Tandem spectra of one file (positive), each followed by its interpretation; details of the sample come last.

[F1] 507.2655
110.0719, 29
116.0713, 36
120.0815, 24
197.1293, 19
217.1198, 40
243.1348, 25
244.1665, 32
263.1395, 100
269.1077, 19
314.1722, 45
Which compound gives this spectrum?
By mass alone: 120.0815 C8H10N+, 116.0713 C5H10NO2+, 110.0719 C5H8N3+. No formula scored well. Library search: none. tR 2.4 min.

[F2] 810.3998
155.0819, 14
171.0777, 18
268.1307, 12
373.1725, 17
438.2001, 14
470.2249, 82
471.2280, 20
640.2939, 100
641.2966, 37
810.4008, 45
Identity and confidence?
By mass alone: 171.0777 C7H11N2O3+. No formula scored well. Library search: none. tR 2.5 min.

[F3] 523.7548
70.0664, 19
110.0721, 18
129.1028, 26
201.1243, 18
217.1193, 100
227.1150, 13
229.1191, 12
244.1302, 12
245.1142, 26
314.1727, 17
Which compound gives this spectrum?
By mass alone: 129.1028 C6H13N2O+, 110.0721 C5H8N3+. No formula scored well. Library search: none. tR 2.5 min.

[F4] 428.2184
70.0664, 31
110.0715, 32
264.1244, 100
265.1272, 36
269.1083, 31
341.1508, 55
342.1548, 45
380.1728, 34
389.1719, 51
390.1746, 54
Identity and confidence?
By mass alone: 110.0715 C5H8N3+. No formula scored well. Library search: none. tR 2.5 min.

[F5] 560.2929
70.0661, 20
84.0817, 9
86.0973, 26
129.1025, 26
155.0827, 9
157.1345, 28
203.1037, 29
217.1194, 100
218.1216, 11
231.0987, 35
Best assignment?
Tentative composition C24H42N5O10+. Confidence 0.51. tR 2.5 min.
Peaks: 70.0661 C4H8N+; 84.0817 C5H10N+; 86.0973 C5H12N+; 129.1025 C6H13N2O+; 155.0827 C7H11N2O2+; 157.1345 C8H17N2O+; 203.1037 C8H15N2O4+; 217.1194 C9H17N2O4+; 231.0987 C9H15N2O5+

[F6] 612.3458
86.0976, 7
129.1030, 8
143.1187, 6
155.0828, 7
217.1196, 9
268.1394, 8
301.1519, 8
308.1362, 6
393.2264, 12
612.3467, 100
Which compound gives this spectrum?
By mass alone: 155.0828 C7H11N2O2+, 143.1187 C7H15N2O+, 129.1030 C6H13N2O+. No formula scored well. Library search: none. tR 2.5 min.

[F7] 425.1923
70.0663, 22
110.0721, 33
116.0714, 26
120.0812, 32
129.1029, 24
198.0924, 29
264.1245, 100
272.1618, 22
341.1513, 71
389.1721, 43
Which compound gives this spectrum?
Tentative composition C20H29N2O8+. Confidence 0.68. tR 2.5 min.
Candidates for C20H28N2O8 [M+H]+, with the chance of each: O=C(CNC(Cc1ccccc1)C(=O)N1CCCC1C(=O)O)C(O)C(O)C(O)CO (in silico) (17%); not listed (83%)
Peaks: 70.0663 C4H8N+; 116.0714 C5H10NO2+; 120.0812 C8H10N+; 129.1029 C6H13N2O+; 198.0924 C13H12NO+; 264.1245 C14H18NO4+; 341.1513 C19H21N2O4+; 389.1721 C20H25N2O6+

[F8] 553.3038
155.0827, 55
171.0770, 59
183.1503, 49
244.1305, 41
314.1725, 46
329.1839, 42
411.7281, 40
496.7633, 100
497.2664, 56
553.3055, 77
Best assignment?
By mass alone: 171.0770 C7H11N2O3+, 155.0827 C7H11N2O2+. No formula scored well. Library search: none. tR 2.5 min.

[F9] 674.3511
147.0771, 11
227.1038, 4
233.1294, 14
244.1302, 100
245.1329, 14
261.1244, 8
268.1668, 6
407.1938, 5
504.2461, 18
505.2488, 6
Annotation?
[M+H]+ of C32H47N7O9; a weak lead is CC(N)C(=O)NC(C(=O)N1CCCC1C(=O)NC(Cc1ccc(O)cc1)C(=O)N1CCCC1C(=O)NC(CCC(N)=O)C(=O)O)C(C)C or something close to it. Confidence 0.51. tR 2.5 min.
Candidates for C32H47N7O9 [M+H]+, with the chance of each: CC(N)C(=O)NC(C(=O)N1CCCC1C(=O)NC(Cc1ccc(O)cc1)C(=O)N1CCCC1C(=O)NC(CCC(N)=O)C(=O)O)C(C)C (35%); not listed (65%)
Peaks: 147.0771 C5H11N2O3+; 233.1294 C13H17N2O2+; 244.1302 C10H18N3O4+; 261.1244 C14H17N2O3+; 268.1668 C13H22N3O3+; 407.1938 C19H27N4O6+

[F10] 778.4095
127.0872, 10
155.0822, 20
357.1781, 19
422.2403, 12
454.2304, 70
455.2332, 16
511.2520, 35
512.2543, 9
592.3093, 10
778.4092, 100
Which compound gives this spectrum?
Likely formula C35H55N9O11 ([M+H]+, ion C35H56N9O11+). Confidence 0.71. tR 2.6 min.
Candidates for C35H55N9O11 [M+H]+, with the chance of each: CC(C)CC(NC(=O)C1CCCN1C(=O)CN)C(=O)NCC(=O)N1CCCC1C(=O)N1CC(O)CC1C(=O)NCC(=O)N1CCCC1C(=O)NC(C)C(=O)O (in silico) (11%); not listed (89%)
Peaks: 127.0872 C6H11N2O+; 155.0822 C7H11N2O2+; 422.2403 C19H36NO9+; 592.3093 C22H42N9O10+; 778.4092 C35H56N9O11+ precursor

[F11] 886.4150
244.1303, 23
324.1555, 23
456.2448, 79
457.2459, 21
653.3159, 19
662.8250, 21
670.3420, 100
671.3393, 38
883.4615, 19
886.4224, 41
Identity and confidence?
Tentative composition C37H60N9O16+. This scan alone may not settle the call. Confidence 0.72. tR 2.6 min.
Peaks: 244.1303 C10H18N3O4+; 886.4224 C37H60N9O16+ precursor

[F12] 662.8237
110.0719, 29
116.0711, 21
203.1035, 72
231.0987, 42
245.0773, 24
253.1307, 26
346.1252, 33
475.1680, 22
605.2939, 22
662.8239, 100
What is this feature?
By mass alone: 116.0711 C5H10NO2+, 110.0719 C5H8N3+. No formula scored well. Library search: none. tR 2.6 min.

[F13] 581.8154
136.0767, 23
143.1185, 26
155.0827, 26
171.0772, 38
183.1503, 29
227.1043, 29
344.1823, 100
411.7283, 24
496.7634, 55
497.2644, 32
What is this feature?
By mass alone: 171.0772 C7H11N2O3+, 155.0827 C7H11N2O2+, 143.1185 C7H15N2O+, 136.0767 C8H10NO+. No formula scored well. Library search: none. tR 2.6 min.

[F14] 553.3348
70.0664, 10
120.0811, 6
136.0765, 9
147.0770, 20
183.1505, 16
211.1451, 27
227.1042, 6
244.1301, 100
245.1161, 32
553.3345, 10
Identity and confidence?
[M+H]+ of C26H44N6O7; a weak lead is CC(C)CC(N)C(=O)N1CCCC1C(=O)NC(C(=O)N1CCCC1C(=O)NC(CCC(N)=O)C(=O)O)C(C)C or something close to it. Confidence 0.57. tR 2.6 min.
Candidates for C26H44N6O7 [M+H]+, with the chance of each: CC(C)CC(N)C(=O)N1CCCC1C(=O)NC(C(=O)N1CCCC1C(=O)NC(CCC(N)=O)C(=O)O)C(C)C (57%); CCC(C)C(N)C(=O)N1CCCC1C(=O)NC(C(=O)N1CCCC1C(=O)NC(CCC(N)=O)C(=O)O)C(C)C (in silico) (5%); not listed (38%)
Peaks: 70.0664 C4H8N+; 120.0811 C8H10N+; 136.0765 C8H10NO+; 147.0770 C5H11N2O3+; 183.1505 C10H19N2O+; 211.1451 C11H19N2O2+; 244.1301 C10H18N3O4+; 245.1161 C11H13N6O+; 553.3345 C26H45N6O7+ precursor

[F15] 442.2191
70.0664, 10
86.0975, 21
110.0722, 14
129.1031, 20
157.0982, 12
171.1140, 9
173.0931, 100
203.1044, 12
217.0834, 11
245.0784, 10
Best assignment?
By mass alone: 173.0931 C7H13N2O3+, 171.1140 C8H15N2O2+, 157.0982 C7H13N2O2+, 129.1031 C6H13N2O+, 110.0722 C5H8N3+, 86.0975 C5H12N+. Tentative formulas, best first: C20H32N3O8+ 0.15. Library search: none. tR 2.6 min.

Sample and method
Sample origin: Bacteroides thetaiotaomicron
MS platform: impact HD
Sample: setting: anaerobic; material: bacterial culture; time: 48 h; extract: methanol-water (1:1); strain: VPI-5482; treatment: reference chemical compound mix; medium: diluted BHI
Data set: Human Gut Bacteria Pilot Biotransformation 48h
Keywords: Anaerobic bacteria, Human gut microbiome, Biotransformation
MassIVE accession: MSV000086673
